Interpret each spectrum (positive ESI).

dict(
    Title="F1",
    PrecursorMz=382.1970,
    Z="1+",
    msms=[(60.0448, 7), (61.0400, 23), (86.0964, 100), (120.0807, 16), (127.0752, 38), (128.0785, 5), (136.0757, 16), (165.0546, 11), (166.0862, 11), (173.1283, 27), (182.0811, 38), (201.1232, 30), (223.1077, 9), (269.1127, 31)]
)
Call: Tentatively Ile-Ser-Tyr, CCC(C)C(N)C(=O)NC(CO)C(=O)NC(Cc1ccc(O)cc1)C(=O)O or a related isomer (C18H27N3O6, [M+H]+). Likely class: Polypeptides. Confidence 0.51. Observed at 1.2 min.
Structure candidates for C18H27N3O6 [M+H]+, most likely first: Ile-Ser-Tyr, CCC(C)C(N)C(=O)NC(CO)C(=O)NC(Cc1ccc(O)cc1)C(=O)O (51%); something else (49%)
Peak assignments: 60.0448 = C2H6NO+; 86.0964 = C5H12N+; 120.0807 = C8H10N+; 127.0752 = C7H11O2+; 136.0757 = C8H10NO+; 165.0546 = C9H9O3+; 166.0862 = C9H12NO2+; 173.1283 = C8H17N2O2+; 182.0811 = C9H12NO3+; 201.1232 = C9H17N2O3+; 223.1077 = C11H15N2O3+; 269.1127 = C12H17N2O5+

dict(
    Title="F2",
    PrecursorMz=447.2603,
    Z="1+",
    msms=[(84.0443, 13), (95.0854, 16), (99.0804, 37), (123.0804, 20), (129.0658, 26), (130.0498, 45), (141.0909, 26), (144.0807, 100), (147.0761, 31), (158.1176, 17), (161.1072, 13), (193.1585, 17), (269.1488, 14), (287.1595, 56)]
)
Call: Low-mass fragments fit 161.1072 C10H13N2+, 158.1176 C8H16NO2+, 147.0761 C5H11N2O3+, 144.0807 C10H10N+, 141.0909 C8H13O2+, 130.0498 C5H8NO3+, 129.0658 C5H9N2O2+, 123.0804 C8H11O+, 99.0804 C6H11O+, 95.0854 C7H11+, 84.0443 C4H6NO+. Tentative formulas, best first: C23H35N4O5+ (score 0.15, explains 100%). Observed at 1.2 min.

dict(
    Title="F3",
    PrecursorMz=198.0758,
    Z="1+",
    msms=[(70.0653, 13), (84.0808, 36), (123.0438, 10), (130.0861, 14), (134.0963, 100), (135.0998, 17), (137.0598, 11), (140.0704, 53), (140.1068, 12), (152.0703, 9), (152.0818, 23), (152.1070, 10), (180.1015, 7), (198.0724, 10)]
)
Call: C9H12NO4+; most likely C9H11NO4 as [M+H]+. No structure assigned. Observed at 1.3 min.

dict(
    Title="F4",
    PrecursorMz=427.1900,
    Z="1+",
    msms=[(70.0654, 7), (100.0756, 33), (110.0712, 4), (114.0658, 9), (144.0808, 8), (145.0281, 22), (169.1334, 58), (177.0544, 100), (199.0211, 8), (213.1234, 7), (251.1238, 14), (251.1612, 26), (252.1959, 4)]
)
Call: Low-mass fragments fit 169.1334 C9H17N2O+, 144.0808 C10H10N+, 114.0658 C4H8N3O+, 100.0756 C5H10NO+, 70.0654 C4H8N+. Observed at 1.3 min.

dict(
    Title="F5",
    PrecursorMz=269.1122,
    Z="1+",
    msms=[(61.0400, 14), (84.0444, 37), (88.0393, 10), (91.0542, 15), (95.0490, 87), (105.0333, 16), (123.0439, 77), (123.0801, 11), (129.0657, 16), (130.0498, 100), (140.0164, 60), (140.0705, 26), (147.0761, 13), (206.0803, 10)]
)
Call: C12H17N2O5+; most likely C12H16N2O5 as [M+H]+. No structure assigned. Likely class: Carboxylic acids and derivatives. Confidence 0.77. Observed at 1.4 min.
Peak assignments: 84.0444 = C4H6NO+; 88.0393 = C3H6NO2+; 91.0542 = C7H7+; 95.0490 = C6H7O+; 105.0333 = C7H5O+; 123.0439 = C7H7O2+; 123.0801 = C8H11O+; 129.0657 = C5H9N2O2+; 130.0498 = C5H8NO3+; 140.0705 = C7H10NO2+; 147.0761 = C5H11N2O3+; 206.0803 = C11H12NO3+ (CH5NO2 lost)

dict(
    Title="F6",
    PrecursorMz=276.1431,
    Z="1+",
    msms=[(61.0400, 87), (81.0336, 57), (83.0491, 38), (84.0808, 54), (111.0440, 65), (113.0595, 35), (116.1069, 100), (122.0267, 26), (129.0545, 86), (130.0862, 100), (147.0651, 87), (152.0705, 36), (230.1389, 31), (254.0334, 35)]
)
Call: Tentative composition C12H22NO6+. Confidence 0.63. Observed at 1.4 min.
Peak assignments: 81.0336 = C5H5O+; 83.0491 = C5H7O+; 84.0808 = C5H10N+; 111.0440 = C6H7O2+; 113.0595 = C6H9O2+; 116.1069 = C6H14NO+; 129.0545 = C6H9O3+; 130.0862 = C6H12NO2+; 147.0651 = C6H11O4+; 230.1389 = C11H20NO4+ (CH2O2 lost)

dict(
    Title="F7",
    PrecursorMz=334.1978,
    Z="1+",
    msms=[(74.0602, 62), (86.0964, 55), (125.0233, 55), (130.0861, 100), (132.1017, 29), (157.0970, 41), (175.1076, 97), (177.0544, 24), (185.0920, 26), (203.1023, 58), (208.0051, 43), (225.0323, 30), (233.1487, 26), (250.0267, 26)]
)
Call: Low-mass fragments fit 157.0970 C7H13N2O2+, 132.1017 C6H14NO2+, 130.0861 C6H12NO2+, 125.0233 C6H5O3+, 86.0964 C5H12N+, 74.0602 C3H8NO+. Possible markers: 86.0964 (leucine or isoleucine immonium). Observed at 1.4 min.

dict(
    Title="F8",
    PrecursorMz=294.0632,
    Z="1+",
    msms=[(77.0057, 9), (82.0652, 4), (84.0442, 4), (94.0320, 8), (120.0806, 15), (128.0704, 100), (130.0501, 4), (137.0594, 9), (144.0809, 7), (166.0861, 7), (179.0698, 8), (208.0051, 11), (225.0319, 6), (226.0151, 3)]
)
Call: Tentative formulas, best first: C10H16NO7S+ (score 0.73, explains 88%). The first would be C10H15NO7S as [M+H]+. Under C10H16NO7S+: peaks explained: 208.0051 C9H6NO3S+, 166.0861 C9H12NO2+, 144.0809 C10H10N+, 137.0594 C8H9O2+, 128.0704 C6H10NO2+, 120.0806 C8H10N+, 94.0320 C2H8NOS+, 77.0057 C2H5OS+. Observed at 1.5 min.

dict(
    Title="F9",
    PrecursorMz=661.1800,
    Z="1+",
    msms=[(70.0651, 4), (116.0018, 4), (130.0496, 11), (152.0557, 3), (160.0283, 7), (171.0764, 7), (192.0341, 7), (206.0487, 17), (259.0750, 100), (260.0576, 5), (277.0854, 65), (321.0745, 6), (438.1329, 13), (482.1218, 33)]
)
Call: Low-mass fragments fit 171.0764 C7H11N2O3+, 130.0496 C5H8NO3+. Observed at 1.5 min.

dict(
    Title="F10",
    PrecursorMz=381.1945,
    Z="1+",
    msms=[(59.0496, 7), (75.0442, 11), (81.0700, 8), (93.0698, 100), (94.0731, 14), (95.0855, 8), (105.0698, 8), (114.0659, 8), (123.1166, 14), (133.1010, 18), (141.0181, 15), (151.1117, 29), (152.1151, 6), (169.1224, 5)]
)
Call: C16H30NO9+; most likely C16H26O9 as [M+NH4]+. No structure assigned. What was isolated is the M+1 isotope of that ion. Confidence 0.86. Observed at 1.5 min.

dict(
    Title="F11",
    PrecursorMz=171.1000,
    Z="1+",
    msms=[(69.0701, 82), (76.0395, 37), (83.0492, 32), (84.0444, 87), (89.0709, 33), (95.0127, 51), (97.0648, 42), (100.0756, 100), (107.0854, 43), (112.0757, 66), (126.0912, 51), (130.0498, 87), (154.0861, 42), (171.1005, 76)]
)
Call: Low-mass fragments fit 126.0912 C7H12NO+, 112.0757 C6H10NO+, 107.0854 C8H11+, 100.0756 C5H10NO+, 97.0648 C6H9O+, 83.0492 C5H7O+, 69.0701 C5H9+. Observed at 1.6 min.

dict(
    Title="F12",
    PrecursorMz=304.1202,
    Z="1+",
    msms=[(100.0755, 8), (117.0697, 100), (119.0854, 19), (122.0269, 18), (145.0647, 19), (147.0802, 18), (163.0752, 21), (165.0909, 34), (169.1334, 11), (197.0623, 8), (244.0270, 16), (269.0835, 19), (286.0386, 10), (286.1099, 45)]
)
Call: Mass differences fit H2O to 286.1099, H2O + NH3 to 269.0835. Tentative formulas, best first: C13H22NO5S+ (score 0.84, explains 78%). Under C13H22NO5S+: peaks explained: 286.1099 C13H20NO4S+, 269.0835 C13H17O4S+, 197.0623 C10H13O2S+, 165.0909 C10H13O2+, 163.0752 C10H11O2+, 147.0802 C10H11O+, 145.0647 C10H9O+, 122.0269 C3H8NO2S+, 119.0854 C9H11+, 117.0697 C9H9+, 100.0755 C5H10NO+. Observed at 1.7 min.

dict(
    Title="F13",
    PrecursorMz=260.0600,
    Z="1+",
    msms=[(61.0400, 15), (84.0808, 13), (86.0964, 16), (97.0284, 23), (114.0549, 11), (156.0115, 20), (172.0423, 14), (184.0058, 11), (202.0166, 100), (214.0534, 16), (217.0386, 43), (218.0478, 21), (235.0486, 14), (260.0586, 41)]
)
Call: C10H14NO5S+; most likely C10H13NO5S as [M+H]+. No structure assigned. Likely class: Carboxylic acids and derivatives. Confidence 0.80. Observed at 1.7 min.
Peak assignments: 84.0808 = C5H10N+; 97.0284 = C5H5O2+; 114.0549 = C5H8NO2+; 156.0115 = C6H6NO2S+; 172.0423 = C7H10NO2S+ (C3H4O3 lost); 184.0058 = C7H6NO3S+ (C3H8O2 lost); 202.0166 = C7H8NO4S+ (C3H6O lost); 214.0534 = C9H12NO3S+ (CH2O2 lost); 218.0478 = C8H12NO4S+ (C2H2O lost); 260.0586 = C10H14NO5S+ precursor

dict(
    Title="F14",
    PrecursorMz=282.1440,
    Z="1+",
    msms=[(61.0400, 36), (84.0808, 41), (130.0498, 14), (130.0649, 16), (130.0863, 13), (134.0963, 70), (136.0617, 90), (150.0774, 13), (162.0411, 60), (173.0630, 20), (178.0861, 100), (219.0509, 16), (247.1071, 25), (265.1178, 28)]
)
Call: C13H20N3O4+; most likely C13H16N2O4 as [M+NH4]+. No structure assigned. Confidence 0.77. Observed at 1.7 min.
Peak assignments: 84.0808 = C5H10N+; 130.0498 = C5H8NO3+; 130.0649 = C9H8N+; 130.0863 = C6H12NO2+; 134.0963 = C9H12N+; 178.0861 = C10H12NO2+; 247.1071 = C13H15N2O3+ (H2O + NH3 lost); 265.1178 = C13H17N2O4+ (NH3 lost)

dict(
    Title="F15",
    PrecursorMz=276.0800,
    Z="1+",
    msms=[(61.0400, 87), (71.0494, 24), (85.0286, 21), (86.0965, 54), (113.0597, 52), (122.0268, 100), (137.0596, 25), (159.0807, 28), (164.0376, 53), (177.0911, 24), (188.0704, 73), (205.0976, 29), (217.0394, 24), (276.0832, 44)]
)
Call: Tentative formulas, best first: C13H14N3O2S+ (score 0.88, explains 88%). The first would be C13H13N3O2S as [M+H]+. Under C13H14N3O2S+: main product ions: 205.0976 C11H13N2O2+, 188.0704 C11H10NO2+, 177.0911 C11H13O2+, 159.0807 C11H11O+, 137.0596 C8H9O2+, 122.0268 C3H8NO2S+, 113.0597 C6H9O2+, 85.0286 C4H5O2+, 71.0494 C4H7O+. Observed at 1.8 min.

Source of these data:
Sample origin: Homo sapiens
Acquired on: Q Exactive
Preparation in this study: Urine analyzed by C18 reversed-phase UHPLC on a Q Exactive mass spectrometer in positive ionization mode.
This injection: method: C18 RP-UHPLC positive mode, Q Exactive; material: urine; clinical group: type 1 diabetes
Study: SEED Grants - - Urine
Keywords: GNPS, Urine, SEED Grants, Metabolomics
Accession: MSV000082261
